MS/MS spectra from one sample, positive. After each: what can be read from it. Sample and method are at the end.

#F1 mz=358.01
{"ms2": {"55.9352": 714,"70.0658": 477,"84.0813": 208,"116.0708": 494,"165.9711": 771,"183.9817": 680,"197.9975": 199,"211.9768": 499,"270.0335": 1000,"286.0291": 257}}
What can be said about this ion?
By mass alone: 116.0708 C5H10NO2+, 84.0813 C5H10N+. Possible markers: 84.0813 (lysine or pipecolate immonium). Formula: undetermined. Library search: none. RT = 100 s

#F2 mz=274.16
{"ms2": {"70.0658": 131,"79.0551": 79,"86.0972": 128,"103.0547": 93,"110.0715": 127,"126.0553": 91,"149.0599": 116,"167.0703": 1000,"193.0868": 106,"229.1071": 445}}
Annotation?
By mass alone: 126.0553 C6H8NO2+, 110.0715 C5H8N3+, 103.0547 C8H7+. Formula: undetermined. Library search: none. RT = 108 s

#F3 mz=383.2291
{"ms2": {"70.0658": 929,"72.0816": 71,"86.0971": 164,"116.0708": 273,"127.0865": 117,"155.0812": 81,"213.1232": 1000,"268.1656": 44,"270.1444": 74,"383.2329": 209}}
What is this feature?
By mass alone: 127.0865 C6H11N2O+, 116.0708 C5H10NO2+, 86.0971 C5H12N+. Possible markers: 86.0971 (leucine or isoleucine immonium). Formula: undetermined. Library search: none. RT = 111 s

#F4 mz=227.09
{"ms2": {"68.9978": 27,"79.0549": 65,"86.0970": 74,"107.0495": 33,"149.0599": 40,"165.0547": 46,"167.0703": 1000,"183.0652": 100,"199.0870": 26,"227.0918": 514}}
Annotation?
Formula: undetermined. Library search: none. RT = 115 s

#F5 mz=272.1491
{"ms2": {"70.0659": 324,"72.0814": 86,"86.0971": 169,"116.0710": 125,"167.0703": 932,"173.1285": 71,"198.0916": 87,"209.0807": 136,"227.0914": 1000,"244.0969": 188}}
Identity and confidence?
By mass alone: 116.0710 C5H10NO2+, 72.0814 C4H10N+. Formula: undetermined. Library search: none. RT = 117 s

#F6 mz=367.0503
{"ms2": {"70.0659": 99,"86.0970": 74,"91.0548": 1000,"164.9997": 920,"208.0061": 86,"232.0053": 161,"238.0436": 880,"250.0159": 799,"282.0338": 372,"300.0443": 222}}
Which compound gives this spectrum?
By mass alone: 91.0548 C7H7+, 86.0970 C5H12N+. Possible markers: 91.0548 (benzyl or tropylium). Formula: undetermined. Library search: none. RT = 130 s

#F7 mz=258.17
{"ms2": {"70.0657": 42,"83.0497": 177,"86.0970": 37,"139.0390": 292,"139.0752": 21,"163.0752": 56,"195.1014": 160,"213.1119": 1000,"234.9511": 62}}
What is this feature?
By mass alone: 83.0497 C5H7O+. Formula: undetermined. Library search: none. RT = 138 s

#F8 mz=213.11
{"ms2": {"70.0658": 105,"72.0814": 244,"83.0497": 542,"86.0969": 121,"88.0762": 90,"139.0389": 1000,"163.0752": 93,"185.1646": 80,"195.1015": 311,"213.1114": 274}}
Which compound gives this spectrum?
By mass alone: 139.0389 C7H7O3+, 88.0762 C4H10NO+. Formula: undetermined. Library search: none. RT = 141 s

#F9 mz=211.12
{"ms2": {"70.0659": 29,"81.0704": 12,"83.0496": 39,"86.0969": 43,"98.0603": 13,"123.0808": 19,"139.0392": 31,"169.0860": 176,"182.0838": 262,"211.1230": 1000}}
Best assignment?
By mass alone: 139.0392 C7H7O3+, 98.0603 C5H8NO+, 86.0969 C5H12N+. Possible markers: 86.0969 (leucine or isoleucine immonium). Formula: undetermined. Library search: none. RT = 144 s

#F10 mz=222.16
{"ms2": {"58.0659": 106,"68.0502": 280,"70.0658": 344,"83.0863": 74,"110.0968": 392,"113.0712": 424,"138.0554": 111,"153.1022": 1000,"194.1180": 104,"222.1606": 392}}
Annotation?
By mass alone: 153.1022 C8H13N2O+, 113.0712 C5H9N2O+, 110.0968 C7H12N+. Formula: undetermined. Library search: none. RT = 165 s

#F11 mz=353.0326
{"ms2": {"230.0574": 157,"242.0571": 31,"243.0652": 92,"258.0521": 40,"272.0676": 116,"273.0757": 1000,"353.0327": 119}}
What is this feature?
Formula: undetermined. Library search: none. RT = 172 s

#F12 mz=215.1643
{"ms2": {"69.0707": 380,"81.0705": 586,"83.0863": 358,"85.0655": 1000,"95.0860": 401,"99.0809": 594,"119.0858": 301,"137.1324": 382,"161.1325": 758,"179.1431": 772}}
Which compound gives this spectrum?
By mass alone: 137.1324 C10H17+, 99.0809 C6H11O+, 95.0860 C7H11+. Formula: undetermined. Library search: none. RT = 186 s

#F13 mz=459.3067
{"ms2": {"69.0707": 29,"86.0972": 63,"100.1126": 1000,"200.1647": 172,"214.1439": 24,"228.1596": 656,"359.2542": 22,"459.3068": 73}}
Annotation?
By mass alone: 100.1126 C6H14N+. Formula: undetermined. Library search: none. RT = 247 s

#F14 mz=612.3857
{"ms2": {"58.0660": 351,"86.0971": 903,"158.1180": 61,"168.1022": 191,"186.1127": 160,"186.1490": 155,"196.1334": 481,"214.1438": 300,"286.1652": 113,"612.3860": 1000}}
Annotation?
By mass alone: 168.1022 C9H14NO2+, 158.1180 C8H16NO2+. Formula: undetermined. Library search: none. RT = 284 s

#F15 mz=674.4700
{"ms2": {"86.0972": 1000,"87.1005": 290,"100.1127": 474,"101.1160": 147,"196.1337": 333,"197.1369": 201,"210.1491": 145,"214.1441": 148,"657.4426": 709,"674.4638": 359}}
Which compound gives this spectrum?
By mass alone: 100.1127 C6H14N+. Formula: undetermined. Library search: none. RT = 313 s

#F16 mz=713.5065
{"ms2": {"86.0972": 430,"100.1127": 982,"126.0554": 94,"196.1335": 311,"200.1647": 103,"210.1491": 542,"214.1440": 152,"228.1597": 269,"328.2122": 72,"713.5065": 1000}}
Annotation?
By mass alone: 126.0554 C6H8NO2+, 100.1127 C6H14N+. Formula: undetermined. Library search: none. RT = 316 s

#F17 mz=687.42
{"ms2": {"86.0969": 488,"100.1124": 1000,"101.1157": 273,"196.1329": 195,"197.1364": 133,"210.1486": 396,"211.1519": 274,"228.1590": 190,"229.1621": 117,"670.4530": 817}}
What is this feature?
By mass alone: 100.1124 C6H14N+, 86.0969 C5H12N+. Possible markers: 86.0969 (leucine or isoleucine immonium). Formula: undetermined. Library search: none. RT = 318 s

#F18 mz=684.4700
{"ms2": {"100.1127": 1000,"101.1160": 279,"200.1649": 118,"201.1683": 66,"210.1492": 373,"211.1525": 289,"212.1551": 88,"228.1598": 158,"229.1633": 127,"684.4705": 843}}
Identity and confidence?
[M+H]+ of C36H63N3O9; a weak lead is Enniatin A, CCC(C)C1C(=O)OC(C(C)C)C(=O)N(C)C(C(C)CC)C(=O)OC(C(C)C)C(=O)N(C)C(C(C)CC)C(=O)OC(C(C)C)C(=O)N1C or something close to it. The selected precursor is its M+2 isotope peak. RT = 329 s

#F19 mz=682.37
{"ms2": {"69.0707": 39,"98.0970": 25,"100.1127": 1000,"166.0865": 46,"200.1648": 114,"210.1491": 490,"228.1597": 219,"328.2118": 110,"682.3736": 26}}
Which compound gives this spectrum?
By mass alone: 100.1127 C6H14N+. Formula: undetermined. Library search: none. RT = 342 s

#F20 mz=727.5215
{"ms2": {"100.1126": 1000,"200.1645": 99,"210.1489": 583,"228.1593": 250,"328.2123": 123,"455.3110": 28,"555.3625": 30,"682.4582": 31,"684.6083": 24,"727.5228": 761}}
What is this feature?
By mass alone: 100.1126 C6H14N+. Formula: undetermined. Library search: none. RT = 383 s

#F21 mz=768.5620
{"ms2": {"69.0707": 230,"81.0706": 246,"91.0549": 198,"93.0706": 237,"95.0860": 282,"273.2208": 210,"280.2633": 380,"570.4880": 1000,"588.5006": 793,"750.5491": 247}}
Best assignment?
By mass alone: 95.0860 C7H11+, 91.0549 C7H7+. Possible markers: 91.0549 (benzyl or tropylium). Formula: undetermined. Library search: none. RT = 385 s

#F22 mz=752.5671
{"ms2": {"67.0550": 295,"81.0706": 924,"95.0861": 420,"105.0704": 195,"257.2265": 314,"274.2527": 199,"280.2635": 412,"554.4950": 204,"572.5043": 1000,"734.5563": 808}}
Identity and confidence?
By mass alone: 105.0704 C8H9+, 95.0861 C7H11+. Formula: undetermined. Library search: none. RT = 426 s

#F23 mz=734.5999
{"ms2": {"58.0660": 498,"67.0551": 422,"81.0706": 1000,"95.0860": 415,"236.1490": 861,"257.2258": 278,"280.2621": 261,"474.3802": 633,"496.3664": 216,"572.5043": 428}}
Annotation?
By mass alone: 95.0860 C7H11+. Formula: undetermined. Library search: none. RT = 426 s

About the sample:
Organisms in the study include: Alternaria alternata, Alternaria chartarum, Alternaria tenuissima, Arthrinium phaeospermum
Mass spectrometer: Q Exactive Plus
Preparation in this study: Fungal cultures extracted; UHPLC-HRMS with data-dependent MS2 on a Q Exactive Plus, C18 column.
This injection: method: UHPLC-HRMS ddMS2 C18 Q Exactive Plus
Title: environmental fungi dataset 01
Keywords: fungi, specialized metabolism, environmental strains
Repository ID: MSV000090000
